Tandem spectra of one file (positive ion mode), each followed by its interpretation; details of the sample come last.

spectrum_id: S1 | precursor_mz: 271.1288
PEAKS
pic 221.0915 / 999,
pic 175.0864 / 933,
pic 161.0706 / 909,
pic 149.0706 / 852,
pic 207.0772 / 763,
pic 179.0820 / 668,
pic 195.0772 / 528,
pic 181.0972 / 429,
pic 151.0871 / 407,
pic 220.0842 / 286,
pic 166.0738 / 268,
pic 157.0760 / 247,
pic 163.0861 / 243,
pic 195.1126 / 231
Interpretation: Tentative composition C12H19N2O5+. Confidence 0.62. RT = 52 s.
Fragment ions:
  m/z 149.0706 C8H9N2O+
  m/z 151.0871 C8H11N2O+
  m/z 157.0760 C10H9N2+
  m/z 161.0706 C9H9N2O+
  m/z 163.0861 C9H11N2O+
  m/z 166.0738 C8H10N2O2+•
  m/z 175.0864 C10H11N2O+ (C2H8O4 lost)
  m/z 179.0820 C9H11N2O2+ (C3H8O3 lost)
  m/z 181.0972 C9H13N2O2+ (C3H6O3 lost)
  m/z 195.0772 C9H11N2O3+ (C3H8O2 lost)
  m/z 195.1126 C10H15N2O2+ (C2H4O3 lost)
  m/z 207.0772 C10H11N2O3+ (C2H8O2 lost)
  m/z 220.0842 C11H12N2O3+•
  m/z 221.0915 C11H13N2O3+ (CH6O2 lost)

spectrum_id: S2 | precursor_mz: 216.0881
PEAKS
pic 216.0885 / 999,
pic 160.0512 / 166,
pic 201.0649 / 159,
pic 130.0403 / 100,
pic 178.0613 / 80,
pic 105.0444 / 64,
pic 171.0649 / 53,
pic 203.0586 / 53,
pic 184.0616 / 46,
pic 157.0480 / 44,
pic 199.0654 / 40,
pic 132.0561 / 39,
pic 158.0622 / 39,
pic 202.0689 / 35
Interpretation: Likely formula C10H9N5O ([M+H]+, ion C10H10N5O+). Confidence 0.83. RT = 58 s.
Fragment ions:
  m/z 105.0444 C6H5N2+
  m/z 130.0403 C7H4N3+ (C3H6N2O lost)
  m/z 132.0561 C7H6N3+ (C3H4N2O lost)
  m/z 160.0512 C8H6N3O+ (C2H4N2 lost)
  m/z 184.0616 C9H6N5+ (CH4O lost)
  m/z 201.0649 C9H7N5O+•
  m/z 216.0885 C10H10N5O+ precursor

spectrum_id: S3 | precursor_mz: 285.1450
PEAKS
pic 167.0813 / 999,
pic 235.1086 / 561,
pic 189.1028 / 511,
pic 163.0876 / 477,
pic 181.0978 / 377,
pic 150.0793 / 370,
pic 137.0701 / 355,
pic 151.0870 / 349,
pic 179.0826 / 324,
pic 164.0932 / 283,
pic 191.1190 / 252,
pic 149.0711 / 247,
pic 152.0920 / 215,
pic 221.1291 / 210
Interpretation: Mass differences fit CH2O2 + H2O to 221.1291. Fragments with one fitting formula: 164.0932 C7H10N5+, 152.0920 C5H14NO4+, 151.0870 C8H11N2O+. Ranked ion formulas (unconfirmed): C13H21N2O5+ (67% of fragment height). RT = 66 s

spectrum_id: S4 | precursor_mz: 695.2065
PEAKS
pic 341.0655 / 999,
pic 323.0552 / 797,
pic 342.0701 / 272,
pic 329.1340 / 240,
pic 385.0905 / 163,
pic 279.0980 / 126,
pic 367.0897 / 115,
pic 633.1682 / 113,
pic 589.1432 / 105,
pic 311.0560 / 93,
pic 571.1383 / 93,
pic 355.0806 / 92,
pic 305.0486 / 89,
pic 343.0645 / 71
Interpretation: Ranked ion formulas (unconfirmed): C32H36N2NaO14+ (96% of fragment height). RT = 174 s

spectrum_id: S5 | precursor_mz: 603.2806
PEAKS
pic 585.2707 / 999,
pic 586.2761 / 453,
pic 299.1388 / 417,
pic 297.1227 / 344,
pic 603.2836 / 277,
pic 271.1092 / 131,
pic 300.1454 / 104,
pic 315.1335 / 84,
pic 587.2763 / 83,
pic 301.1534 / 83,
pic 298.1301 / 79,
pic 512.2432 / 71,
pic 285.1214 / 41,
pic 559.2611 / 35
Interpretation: Mass differences fit H2O to 585.2707. RT = 306 s

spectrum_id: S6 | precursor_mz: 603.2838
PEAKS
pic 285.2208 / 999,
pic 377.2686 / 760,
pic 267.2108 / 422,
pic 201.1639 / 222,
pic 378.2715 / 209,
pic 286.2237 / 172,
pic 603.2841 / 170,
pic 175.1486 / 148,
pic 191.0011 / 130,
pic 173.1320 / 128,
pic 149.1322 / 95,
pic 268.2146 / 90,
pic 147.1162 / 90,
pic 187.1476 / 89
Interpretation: Tentatively the lipid SQMG 20:5 (C29H46O11S, [M+H]+). Confidence 0.69. RT = 394 s.
Fragment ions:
  m/z 147.1162 C11H15+
  m/z 149.1322 C11H17+
  m/z 173.1320 C13H17+
  m/z 175.1486 C13H19+
  m/z 187.1476 C14H19+
  m/z 191.0011 C6H7O5S+
  m/z 201.1639 C15H21+
  m/z 267.2108 C20H27+
  m/z 285.2208 C20H29O+
  m/z 377.2686 C23H37O4+
  m/z 603.2841 C29H47O11S+ precursor

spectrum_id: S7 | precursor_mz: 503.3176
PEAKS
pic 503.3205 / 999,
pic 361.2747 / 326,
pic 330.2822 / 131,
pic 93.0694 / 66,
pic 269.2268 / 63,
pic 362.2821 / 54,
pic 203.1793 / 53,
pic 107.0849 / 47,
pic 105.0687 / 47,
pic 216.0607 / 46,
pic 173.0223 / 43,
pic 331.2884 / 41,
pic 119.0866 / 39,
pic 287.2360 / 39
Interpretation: Fragments with one fitting formula: 107.0849 C8H11+, 93.0694 C7H9+. RT = 410 s

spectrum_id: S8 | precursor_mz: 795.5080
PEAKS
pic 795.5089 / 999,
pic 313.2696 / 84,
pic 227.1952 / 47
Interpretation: Tentative composition C38H76NaO15+. This ion alone may not settle the call. RT = 451 s

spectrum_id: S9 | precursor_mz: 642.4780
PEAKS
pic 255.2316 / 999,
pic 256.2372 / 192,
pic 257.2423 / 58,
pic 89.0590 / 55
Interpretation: Likely CCCCCCCCCCCCCC(=O)OCCOCCOCCOCCOCCOCCOCCOCCOCCO or a close isomer (C32H64O11, [M+NH4]+). Confidence 0.73. RT = 495 s.
Structure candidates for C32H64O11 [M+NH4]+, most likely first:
  73% CCCCCCCCCCCCCC(=O)OCCOCCOCCOCCOCCOCCOCCOCCOCCO
  27% something else
Fragment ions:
  m/z 89.0590 C4H9O2+
  m/z 255.2316 C16H31O2+

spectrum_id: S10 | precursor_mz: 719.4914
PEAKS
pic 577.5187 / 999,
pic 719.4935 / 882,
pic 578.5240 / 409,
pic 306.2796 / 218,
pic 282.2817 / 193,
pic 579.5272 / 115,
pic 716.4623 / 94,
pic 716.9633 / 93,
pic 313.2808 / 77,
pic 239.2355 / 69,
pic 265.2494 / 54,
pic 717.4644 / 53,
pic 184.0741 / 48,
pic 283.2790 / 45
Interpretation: Tentative composition C36H72NaO12+. This ion alone may not settle the call. Confidence 0.75. RT = 533 s.
Fragment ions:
  m/z 265.2494 C16H34NaO+
  m/z 719.4935 C36H72NaO12+ precursor

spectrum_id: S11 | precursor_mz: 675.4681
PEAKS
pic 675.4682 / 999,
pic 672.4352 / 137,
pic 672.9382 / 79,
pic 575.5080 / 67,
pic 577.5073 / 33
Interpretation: Tentative composition C34H68NaO11+. This ion alone may not settle the call. RT = 535 s

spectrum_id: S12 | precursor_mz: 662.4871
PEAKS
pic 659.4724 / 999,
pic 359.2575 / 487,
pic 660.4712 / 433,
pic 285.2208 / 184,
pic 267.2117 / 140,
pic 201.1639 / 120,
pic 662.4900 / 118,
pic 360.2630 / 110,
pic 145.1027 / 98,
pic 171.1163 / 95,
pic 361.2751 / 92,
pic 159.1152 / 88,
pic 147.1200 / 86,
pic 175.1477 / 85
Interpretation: Fragments with one fitting formula: 171.1163 C13H15+. RT = 573 s

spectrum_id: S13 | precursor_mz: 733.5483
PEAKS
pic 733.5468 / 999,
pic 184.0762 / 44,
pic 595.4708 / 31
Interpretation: Tentative composition C39H78N2O8P+. Confidence 0.51. RT = 592 s.
Fragment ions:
  m/z 184.0762 C12H10NO+
  m/z 733.5468 C39H78N2O8P+ precursor

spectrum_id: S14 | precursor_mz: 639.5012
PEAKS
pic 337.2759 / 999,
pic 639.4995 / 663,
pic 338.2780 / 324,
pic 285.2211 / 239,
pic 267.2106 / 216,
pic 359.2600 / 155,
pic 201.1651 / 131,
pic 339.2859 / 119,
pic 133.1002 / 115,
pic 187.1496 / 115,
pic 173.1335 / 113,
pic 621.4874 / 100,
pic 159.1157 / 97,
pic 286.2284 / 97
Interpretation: Fragments with one fitting formula: 173.1335 C13H17+. RT = 593 s

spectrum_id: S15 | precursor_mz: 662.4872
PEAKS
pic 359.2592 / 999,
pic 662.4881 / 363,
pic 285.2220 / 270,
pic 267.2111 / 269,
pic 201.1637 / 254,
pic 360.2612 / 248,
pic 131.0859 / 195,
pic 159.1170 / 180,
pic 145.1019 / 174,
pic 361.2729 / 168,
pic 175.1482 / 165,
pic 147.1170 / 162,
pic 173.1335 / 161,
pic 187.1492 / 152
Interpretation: Fragments with one fitting formula: 159.1170 C12H15+, 147.1170 C11H15+, 145.1019 C11H13+, 131.0859 C10H11+. RT = 602 s

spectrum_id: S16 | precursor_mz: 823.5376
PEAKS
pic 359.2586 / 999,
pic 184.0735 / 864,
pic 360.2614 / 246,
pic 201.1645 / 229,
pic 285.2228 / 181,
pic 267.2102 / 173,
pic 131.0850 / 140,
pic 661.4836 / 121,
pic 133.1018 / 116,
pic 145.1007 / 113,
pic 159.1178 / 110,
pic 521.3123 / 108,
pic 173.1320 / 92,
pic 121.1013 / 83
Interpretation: Mass differences fit C6H10O5 to 661.4836. Fragments with one fitting formula: 173.1320 C13H17+, 145.1007 C11H13+, 133.1018 C10H13+, 131.0850 C10H11+, 121.1013 C9H13+. RT = 603 s

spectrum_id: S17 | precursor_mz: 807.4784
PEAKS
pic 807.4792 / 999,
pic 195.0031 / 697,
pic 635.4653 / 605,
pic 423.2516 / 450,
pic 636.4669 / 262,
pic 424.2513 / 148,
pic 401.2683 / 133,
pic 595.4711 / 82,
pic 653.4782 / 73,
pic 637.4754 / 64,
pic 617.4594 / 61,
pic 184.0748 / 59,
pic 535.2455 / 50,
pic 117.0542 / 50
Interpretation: Tentative composition C42H73NaO11P+. RT = 788 s.
Fragment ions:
  m/z 117.0542 C5H9O3+
  m/z 195.0031 C3H9NaO6P+
  m/z 535.2455 C26H41NaO8P+
  m/z 807.4792 C42H73NaO11P+ precursor

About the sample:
Source given for the study: food metagenome
Acquired on: maXis
Study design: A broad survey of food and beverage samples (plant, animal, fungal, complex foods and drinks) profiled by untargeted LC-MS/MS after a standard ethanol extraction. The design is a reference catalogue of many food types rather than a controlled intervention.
Method: C18 reverse phase UHPLC, ESI positive, Bruker maXis impact HD
Setting: solid material, frozen
Food category: food_source_NOS
Extract: ethanol-water (19:1)
Material: Seaweed_cooked_NS_as_to_fat_added_in_cooking
Data set: GFOP - Food - Beverage - Data set 1
